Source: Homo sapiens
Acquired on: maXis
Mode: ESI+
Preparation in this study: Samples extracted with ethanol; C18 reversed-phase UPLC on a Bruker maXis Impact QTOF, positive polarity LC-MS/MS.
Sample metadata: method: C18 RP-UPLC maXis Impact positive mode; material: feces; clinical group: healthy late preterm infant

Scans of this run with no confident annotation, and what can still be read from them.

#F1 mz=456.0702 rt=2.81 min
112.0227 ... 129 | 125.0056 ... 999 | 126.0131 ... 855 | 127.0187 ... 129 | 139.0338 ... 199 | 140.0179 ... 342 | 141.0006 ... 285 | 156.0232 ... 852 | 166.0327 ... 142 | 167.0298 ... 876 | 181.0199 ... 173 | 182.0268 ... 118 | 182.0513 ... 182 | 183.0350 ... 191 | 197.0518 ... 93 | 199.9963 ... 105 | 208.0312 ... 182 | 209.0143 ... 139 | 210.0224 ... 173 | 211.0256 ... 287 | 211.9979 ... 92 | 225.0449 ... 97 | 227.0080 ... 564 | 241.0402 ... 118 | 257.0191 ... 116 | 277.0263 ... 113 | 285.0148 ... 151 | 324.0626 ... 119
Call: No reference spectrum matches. Formula candidates: C17H18N3O10S+ 0.19.

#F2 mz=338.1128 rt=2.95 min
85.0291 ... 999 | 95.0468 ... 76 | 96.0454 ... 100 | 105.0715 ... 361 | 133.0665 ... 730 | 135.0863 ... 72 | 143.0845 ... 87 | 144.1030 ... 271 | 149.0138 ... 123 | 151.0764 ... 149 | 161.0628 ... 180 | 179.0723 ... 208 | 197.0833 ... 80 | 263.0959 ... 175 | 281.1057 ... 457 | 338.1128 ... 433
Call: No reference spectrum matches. No confident formula. By mass alone: 151.0764 C9H11O2+, 96.0454 C5H6NO+, 85.0291 C4H5O2+.

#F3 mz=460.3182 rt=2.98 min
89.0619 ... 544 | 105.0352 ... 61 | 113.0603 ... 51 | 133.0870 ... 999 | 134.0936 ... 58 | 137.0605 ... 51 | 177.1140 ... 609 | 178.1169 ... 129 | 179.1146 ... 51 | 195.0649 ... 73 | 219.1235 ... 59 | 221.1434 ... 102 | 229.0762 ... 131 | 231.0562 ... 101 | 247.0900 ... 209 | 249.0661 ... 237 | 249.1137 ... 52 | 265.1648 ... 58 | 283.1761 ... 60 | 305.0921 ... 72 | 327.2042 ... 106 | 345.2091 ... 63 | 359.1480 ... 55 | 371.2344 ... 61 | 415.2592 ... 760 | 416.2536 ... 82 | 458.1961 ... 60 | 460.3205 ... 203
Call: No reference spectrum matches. No confident formula. Neutral losses: C2H7N to 415.2592. By mass alone: 113.0603 C6H9O2+.

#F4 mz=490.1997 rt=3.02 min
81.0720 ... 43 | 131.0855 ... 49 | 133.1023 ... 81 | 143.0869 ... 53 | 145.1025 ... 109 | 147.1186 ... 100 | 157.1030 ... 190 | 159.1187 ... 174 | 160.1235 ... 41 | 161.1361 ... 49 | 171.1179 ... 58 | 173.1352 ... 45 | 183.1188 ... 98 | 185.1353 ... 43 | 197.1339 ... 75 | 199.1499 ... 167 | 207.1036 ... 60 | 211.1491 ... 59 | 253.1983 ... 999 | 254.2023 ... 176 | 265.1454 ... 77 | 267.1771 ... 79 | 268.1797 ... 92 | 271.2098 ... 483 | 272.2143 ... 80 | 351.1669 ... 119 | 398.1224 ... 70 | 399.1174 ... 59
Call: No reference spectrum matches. No confident formula. By mass alone: 171.1179 C13H15+, 133.1023 C10H13+.

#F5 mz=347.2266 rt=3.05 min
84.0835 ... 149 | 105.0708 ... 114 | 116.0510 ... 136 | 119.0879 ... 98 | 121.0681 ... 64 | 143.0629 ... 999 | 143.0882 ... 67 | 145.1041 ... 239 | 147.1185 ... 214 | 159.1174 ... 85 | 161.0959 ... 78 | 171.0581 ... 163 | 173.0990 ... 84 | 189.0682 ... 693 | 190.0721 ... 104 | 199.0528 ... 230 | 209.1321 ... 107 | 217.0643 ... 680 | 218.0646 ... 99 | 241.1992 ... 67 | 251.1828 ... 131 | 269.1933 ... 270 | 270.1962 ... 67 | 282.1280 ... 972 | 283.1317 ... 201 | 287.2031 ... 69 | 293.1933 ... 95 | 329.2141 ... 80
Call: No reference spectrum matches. No confident formula. By mass alone: 159.1174 C12H15+, 105.0708 C8H9+.

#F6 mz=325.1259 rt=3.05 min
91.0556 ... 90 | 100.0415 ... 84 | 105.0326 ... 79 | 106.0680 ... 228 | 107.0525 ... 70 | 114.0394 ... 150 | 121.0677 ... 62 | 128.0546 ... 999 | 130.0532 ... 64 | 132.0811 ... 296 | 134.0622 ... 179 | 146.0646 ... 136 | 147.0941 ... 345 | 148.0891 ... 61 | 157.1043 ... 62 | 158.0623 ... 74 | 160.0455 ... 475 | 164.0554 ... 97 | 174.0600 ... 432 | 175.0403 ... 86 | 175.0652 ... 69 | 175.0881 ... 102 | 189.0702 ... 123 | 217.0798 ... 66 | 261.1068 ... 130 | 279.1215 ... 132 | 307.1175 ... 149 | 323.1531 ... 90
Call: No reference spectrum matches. No confident formula. Neutral losses: CH2O2 to 279.1215. By mass alone: 132.0811 C9H10N+.

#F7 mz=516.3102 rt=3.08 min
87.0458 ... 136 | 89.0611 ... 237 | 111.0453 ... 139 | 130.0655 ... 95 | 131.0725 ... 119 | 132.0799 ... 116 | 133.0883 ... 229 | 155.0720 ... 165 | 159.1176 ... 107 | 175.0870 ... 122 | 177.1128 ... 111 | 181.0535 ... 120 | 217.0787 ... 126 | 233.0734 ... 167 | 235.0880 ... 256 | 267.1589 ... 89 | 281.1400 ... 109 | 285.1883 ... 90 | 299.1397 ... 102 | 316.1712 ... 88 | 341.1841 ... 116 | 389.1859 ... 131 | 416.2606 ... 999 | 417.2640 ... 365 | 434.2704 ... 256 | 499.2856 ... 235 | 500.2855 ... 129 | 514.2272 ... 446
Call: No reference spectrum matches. No confident formula. Neutral losses: NH3 to 499.2856. By mass alone: 159.1176 C12H15+, 130.0655 C9H8N+.

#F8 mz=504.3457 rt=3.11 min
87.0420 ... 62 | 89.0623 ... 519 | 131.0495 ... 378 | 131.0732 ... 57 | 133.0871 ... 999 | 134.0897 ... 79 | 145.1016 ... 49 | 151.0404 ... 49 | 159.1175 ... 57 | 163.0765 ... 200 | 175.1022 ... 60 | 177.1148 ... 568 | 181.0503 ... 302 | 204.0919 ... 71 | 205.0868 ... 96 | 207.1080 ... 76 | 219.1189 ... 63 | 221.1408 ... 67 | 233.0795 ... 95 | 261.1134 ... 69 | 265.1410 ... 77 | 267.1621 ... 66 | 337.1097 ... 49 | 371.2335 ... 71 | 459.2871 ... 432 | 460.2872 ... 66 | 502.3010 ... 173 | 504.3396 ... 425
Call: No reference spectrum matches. No confident formula. Neutral losses: C2H7N to 459.2871. By mass alone: 159.1175 C12H15+.

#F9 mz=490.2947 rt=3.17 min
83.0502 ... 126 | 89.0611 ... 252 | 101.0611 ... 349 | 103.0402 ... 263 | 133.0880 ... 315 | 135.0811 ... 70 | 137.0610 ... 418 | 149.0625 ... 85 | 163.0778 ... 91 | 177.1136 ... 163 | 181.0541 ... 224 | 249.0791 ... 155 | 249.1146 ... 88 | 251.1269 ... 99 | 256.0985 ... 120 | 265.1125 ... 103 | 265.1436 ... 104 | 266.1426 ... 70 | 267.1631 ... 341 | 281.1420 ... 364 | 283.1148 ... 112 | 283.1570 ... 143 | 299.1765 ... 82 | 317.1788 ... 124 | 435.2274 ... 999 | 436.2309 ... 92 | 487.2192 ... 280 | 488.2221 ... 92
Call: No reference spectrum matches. No confident formula. By mass alone: 135.0811 C9H11O+, 83.0502 C5H7O+.

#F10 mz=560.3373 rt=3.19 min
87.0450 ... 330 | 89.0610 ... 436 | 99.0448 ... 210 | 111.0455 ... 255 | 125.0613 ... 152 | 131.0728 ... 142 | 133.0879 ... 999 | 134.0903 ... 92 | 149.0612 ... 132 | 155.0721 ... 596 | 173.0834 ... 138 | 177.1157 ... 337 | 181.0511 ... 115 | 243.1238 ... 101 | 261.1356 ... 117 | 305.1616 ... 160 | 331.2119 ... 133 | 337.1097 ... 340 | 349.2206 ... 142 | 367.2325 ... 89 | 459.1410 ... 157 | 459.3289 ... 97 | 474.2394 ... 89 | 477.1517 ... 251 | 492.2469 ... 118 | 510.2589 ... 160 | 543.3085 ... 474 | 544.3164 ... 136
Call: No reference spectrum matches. No confident formula. Neutral losses: NH3 to 543.3085. By mass alone: 99.0448 C5H7O2+, 87.0450 C4H7O2+.

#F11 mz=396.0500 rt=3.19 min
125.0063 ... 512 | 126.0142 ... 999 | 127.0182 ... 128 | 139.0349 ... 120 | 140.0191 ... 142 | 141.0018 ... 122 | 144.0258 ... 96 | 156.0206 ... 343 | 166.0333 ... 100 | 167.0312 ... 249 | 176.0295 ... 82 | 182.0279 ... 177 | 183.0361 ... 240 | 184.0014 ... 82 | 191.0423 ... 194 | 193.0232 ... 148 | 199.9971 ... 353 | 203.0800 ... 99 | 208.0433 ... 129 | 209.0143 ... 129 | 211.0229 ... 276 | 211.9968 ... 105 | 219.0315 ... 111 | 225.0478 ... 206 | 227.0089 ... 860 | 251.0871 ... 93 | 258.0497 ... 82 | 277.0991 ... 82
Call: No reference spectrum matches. Formula candidates: C15H14N3O8S+ 0.45.

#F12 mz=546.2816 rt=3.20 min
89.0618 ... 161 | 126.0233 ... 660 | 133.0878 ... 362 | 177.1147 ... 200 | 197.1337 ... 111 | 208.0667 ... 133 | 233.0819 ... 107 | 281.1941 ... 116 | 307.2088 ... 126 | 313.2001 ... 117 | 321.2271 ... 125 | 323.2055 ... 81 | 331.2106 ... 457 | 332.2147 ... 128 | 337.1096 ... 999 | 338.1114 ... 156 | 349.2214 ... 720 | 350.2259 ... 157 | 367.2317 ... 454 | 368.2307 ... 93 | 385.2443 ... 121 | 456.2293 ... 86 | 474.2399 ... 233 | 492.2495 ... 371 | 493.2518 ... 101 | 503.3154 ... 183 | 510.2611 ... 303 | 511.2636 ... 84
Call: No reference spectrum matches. No confident formula. Neutral losses: 2 H2O to 510.2611, 3 H2O to 492.2495.

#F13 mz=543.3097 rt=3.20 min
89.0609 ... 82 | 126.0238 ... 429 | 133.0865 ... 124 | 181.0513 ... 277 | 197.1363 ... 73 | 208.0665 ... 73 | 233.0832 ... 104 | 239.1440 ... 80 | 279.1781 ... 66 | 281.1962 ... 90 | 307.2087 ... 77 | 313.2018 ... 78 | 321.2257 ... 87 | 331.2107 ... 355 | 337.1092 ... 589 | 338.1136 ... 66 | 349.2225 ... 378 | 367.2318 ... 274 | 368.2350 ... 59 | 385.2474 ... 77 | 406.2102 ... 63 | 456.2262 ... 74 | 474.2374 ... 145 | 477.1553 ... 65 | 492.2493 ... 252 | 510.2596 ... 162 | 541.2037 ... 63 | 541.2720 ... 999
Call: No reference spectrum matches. No confident formula. By mass alone: 133.0865 C6H13O3+, 89.0609 C4H9O2+.

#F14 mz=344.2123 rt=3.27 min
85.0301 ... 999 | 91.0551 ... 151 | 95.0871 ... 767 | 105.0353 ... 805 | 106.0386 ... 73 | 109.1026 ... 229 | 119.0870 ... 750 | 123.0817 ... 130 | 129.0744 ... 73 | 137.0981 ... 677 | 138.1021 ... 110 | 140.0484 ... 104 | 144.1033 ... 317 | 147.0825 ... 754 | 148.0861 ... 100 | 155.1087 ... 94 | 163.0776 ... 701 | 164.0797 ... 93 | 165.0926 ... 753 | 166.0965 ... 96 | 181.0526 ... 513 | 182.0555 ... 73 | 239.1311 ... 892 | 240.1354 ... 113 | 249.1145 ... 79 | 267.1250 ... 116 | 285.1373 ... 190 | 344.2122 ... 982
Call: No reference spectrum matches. No confident formula. Neutral losses: C3H9N to 285.1373. By mass alone: 91.0551 C7H7+.

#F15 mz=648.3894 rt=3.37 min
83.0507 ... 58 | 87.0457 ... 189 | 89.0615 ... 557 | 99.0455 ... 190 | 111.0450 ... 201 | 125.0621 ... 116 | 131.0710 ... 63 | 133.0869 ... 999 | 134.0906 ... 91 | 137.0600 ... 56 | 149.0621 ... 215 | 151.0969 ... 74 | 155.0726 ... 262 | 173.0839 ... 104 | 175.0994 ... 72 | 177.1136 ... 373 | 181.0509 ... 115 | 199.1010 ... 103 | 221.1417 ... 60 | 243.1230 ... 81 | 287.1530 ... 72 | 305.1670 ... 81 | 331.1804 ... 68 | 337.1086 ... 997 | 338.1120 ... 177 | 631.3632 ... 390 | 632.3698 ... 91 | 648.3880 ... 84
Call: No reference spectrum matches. No confident formula. Neutral losses: NH3 to 631.3632. By mass alone: 111.0450 C6H7O2+.

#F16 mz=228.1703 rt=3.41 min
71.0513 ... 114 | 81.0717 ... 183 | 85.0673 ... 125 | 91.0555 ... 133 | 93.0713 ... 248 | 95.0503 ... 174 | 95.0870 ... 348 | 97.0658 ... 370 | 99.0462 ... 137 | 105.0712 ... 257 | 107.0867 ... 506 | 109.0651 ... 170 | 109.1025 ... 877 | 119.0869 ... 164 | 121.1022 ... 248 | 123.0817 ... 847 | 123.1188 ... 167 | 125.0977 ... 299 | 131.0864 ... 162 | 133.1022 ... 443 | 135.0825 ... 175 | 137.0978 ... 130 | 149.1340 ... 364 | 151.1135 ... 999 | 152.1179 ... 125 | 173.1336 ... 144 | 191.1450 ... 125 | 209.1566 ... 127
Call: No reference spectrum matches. No confident formula. By mass alone: 121.1022 C9H13+, 107.0867 C8H11+, 97.0658 C6H9O+, 95.0503 C6H7O+.

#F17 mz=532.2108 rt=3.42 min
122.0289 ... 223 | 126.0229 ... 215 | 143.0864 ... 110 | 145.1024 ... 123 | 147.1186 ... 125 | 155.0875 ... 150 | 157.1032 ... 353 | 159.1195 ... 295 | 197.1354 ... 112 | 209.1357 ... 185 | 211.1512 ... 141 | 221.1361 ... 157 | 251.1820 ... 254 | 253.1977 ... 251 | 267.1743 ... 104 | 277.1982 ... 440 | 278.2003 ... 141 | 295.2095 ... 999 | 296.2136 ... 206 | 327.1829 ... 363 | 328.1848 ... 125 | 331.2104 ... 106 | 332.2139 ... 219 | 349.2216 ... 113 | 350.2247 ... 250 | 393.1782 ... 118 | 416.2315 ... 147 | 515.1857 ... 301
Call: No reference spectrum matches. Formula candidates: C26H34N3O7S+ 0.58. Assuming C26H34N3O7S+: peaks explained: 515.1857 C26H31N2O7S+, 277.1982 C18H29S+, 253.1977 C16H29S+, 251.1820 C16H27S+, 211.1512 C13H23S+, 209.1357 C13H21S+, 197.1354 C12H21S+, 159.1195 C9H19S+, 157.1032 C9H17S+, 155.0875 C9H15S+, 143.0864 C11H11+, 126.0229 C2H8NO3S+. Neutral losses: NH3 to 515.1857.

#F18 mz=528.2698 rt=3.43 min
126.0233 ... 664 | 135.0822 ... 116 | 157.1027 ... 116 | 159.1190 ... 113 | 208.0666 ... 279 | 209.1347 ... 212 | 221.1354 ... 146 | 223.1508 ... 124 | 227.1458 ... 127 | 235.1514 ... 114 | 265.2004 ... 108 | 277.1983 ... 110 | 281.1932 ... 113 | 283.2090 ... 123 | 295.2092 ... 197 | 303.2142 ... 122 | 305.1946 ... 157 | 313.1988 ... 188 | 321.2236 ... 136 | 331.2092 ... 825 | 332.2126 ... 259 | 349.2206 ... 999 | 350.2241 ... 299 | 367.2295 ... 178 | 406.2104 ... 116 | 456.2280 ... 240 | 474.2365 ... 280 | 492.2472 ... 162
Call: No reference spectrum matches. No confident formula. Neutral losses: 2 H2O to 492.2472, 3 H2O to 474.2365.

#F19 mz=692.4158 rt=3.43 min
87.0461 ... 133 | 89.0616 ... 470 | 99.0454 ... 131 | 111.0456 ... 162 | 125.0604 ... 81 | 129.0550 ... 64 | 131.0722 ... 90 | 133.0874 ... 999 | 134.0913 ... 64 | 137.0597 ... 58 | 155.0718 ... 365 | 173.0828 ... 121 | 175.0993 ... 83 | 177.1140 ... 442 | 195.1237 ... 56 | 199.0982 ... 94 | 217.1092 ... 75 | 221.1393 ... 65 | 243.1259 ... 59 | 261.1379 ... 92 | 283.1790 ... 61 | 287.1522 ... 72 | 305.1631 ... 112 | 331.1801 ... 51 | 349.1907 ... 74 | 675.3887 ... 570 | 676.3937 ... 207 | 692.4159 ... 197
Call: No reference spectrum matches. No confident formula. Neutral losses: NH3 to 675.3887. By mass alone: 125.0604 C7H9O2+.
